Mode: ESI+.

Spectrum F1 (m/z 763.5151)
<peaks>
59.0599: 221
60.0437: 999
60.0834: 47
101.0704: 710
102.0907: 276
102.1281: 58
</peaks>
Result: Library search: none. No confident formula. Small ions: 102.1281 C6H16N+, 101.0704 C4H9N2O+, 60.0437 C2H6NO+, 59.0599 C2H7N2+. RT 8.8 min.

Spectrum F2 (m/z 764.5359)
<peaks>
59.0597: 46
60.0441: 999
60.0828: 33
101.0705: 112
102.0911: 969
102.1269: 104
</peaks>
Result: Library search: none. No confident formula. Small ions: 102.1269 C6H16N+, 101.0705 C4H9N2O+, 60.0441 C2H6NO+. RT 8.8 min.

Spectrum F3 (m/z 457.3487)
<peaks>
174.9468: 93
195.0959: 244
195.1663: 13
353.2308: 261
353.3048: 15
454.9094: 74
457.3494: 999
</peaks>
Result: Best ion formula, uncertain: C24H50NaO6+. A better scan would help confirm this. RT 8.8 min.

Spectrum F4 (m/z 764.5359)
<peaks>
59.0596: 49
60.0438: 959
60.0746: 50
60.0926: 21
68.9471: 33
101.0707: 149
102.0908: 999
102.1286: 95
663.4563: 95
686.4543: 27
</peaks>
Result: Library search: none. No confident formula. Small ions: 102.1286 C6H16N+, 101.0707 C4H9N2O+, 60.0438 C2H6NO+. RT 8.8 min.

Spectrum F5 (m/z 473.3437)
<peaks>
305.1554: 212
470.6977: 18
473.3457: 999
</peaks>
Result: [M+Na]+ of C24H50O7; a weak lead is Hexaethylene glycol monododecyl ether, CCCCCCCCCCCCOCCOCCOCCOCCOCCOCCO or something close to it. A better scan would help confirm this. RT 8.9 min.
Peaks:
305.1554 = C12H26NaO7+
473.3457 = C24H50NaO7+ precursor
Ranked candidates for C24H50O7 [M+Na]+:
Hexaethylene glycol monododecyl ether, CCCCCCCCCCCCOCCOCCOCCOCCOCCOCCO, p=0.64
none of these, p=0.36

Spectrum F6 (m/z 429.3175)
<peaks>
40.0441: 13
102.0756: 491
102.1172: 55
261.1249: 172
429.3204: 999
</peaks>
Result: Best ion formula, uncertain: C22H46NaO6+. A better scan would help confirm this. RT 8.9 min.

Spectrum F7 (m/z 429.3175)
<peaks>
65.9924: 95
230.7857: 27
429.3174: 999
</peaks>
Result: Best ion formula, uncertain: C22H46NaO6+. A better scan would help confirm this. RT 8.9 min.

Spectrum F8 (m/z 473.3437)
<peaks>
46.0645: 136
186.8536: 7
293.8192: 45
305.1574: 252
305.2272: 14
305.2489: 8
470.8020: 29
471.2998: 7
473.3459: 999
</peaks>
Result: [M+Na]+ of C24H50O7; a weak lead is Hexaethylene glycol monododecyl ether, CCCCCCCCCCCCOCCOCCOCCOCCOCCOCCO or something close to it. RT 9.0 min.
Peaks:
305.1574 = C12H26NaO7+
473.3459 = C24H50NaO7+ precursor
Ranked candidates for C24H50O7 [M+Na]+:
Hexaethylene glycol monododecyl ether, CCCCCCCCCCCCOCCOCCOCCOCCOCCOCCO, p=0.57
none of these, p=0.43

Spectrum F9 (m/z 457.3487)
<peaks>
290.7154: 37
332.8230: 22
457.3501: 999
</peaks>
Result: Best ion formula, uncertain: C24H50NaO6+. A better scan would help confirm this. RT 9.0 min.

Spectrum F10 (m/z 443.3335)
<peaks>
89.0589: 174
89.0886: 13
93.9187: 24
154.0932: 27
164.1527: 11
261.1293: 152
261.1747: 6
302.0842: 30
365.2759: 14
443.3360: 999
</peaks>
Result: Likely formula C23H48O6 ([M+Na]+, ion C23H48NaO6+). A better scan would help confirm this. RT 9.1 min.
Peaks:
261.1293 = C10H22NaO6+
443.3360 = C23H48NaO6+ precursor
Ranked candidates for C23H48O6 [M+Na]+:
2-[2-[2-[2-(2-tridecoxyethoxy)ethoxy]ethoxy]ethoxy]ethanol, CCCCCCCCCCCCCOCCOCCOCCOCCOCCO, p=0.12
none of these, p=0.88

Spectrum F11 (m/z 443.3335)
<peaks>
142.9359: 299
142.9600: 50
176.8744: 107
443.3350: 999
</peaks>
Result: Best ion formula, uncertain: C23H48NaO6+. A better scan would help confirm this. RT 9.1 min.

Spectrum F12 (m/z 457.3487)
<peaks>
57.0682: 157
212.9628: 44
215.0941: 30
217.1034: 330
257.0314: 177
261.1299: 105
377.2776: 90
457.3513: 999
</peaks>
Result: Best ion formula, uncertain: C24H50NaO6+. A better scan would help confirm this. RT 9.2 min.

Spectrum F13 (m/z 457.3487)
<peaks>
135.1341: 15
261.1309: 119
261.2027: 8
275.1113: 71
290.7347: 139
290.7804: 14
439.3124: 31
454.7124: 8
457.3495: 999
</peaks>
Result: Best ion formula, uncertain: C24H50NaO6+. A better scan would help confirm this. RT 9.2 min.

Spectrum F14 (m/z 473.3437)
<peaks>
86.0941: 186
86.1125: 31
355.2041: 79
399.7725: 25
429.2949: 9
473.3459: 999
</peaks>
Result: Best ion formula, uncertain: C24H50NaO7+. A better scan would help confirm this. RT 9.2 min.

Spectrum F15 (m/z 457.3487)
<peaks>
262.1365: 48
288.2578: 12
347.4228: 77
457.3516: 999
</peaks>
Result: Best ion formula, uncertain: C24H50NaO6+. A better scan would help confirm this. RT 9.3 min.

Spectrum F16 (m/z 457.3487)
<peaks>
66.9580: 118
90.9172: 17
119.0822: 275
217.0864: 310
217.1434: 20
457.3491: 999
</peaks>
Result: Best ion formula, uncertain: C24H50NaO6+. A better scan would help confirm this. RT 9.3 min.

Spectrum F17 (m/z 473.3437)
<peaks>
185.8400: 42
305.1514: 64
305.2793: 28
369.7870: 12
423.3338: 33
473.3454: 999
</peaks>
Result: Likely formula C24H50O7 ([M+Na]+, ion C24H50NaO7+). RT 9.5 min.

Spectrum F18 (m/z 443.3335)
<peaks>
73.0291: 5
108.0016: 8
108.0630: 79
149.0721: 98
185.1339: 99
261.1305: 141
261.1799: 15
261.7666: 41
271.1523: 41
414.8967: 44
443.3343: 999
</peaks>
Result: Best ion formula, uncertain: C23H48NaO6+. A better scan would help confirm this. RT 9.5 min.

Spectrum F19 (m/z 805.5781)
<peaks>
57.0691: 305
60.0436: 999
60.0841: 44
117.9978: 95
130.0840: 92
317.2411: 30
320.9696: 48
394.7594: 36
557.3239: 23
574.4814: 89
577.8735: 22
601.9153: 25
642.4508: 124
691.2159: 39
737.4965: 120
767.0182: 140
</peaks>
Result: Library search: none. No confident formula. Small ions: 60.0436 C2H6NO+, 57.0691 C4H9+. RT 9.7 min.

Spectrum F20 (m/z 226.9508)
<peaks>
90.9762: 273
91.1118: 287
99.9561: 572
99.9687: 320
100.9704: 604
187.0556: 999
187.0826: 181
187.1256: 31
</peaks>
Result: Probably not a sample metabolite as such: salt cluster ion, C3HO4F3Na3+. A better scan would help confirm this. RT 9.8 min.

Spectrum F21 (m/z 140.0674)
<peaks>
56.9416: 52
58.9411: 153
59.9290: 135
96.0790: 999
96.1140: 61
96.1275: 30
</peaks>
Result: Likely formula C5H11NO2 ([M+Na]+, ion C5H11NNaO2+). A better scan would help confirm this. RT 9.8 min.
Peaks:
96.0790 = C4H11NNa+ loss of CO2
Ranked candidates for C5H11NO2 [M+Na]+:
VALINE, CC(C)C(N)C(=O)O, p=0.09
CNC(C)(C)C(=O)O, p=0.03
none of these, p=0.88

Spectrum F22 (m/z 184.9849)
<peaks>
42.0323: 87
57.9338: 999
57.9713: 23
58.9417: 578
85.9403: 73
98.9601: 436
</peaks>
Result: Reads as inorganic or metal-containing ion. RT 9.8 min.

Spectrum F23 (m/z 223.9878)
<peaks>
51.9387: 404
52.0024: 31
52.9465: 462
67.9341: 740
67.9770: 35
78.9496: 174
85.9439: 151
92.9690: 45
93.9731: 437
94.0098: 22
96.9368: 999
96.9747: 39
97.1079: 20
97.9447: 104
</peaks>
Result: Reads as inorganic or metal-containing ion. RT 9.8 min.

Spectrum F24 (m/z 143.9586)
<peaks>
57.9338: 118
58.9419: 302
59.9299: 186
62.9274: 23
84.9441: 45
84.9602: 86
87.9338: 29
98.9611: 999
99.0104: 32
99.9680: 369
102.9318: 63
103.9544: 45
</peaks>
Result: Reads as inorganic or metal-containing ion. RT 9.9 min.

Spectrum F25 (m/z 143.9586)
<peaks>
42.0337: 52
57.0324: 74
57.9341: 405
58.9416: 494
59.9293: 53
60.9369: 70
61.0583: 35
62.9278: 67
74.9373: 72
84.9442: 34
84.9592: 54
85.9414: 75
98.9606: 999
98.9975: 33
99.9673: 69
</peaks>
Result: Reads as inorganic or metal-containing ion. RT 9.9 min.

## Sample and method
Sample origin: Thapsia garganica
Preparation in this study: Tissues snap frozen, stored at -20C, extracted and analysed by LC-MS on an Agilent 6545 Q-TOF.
Data set: Thapsia Chemical Defense
Keywords: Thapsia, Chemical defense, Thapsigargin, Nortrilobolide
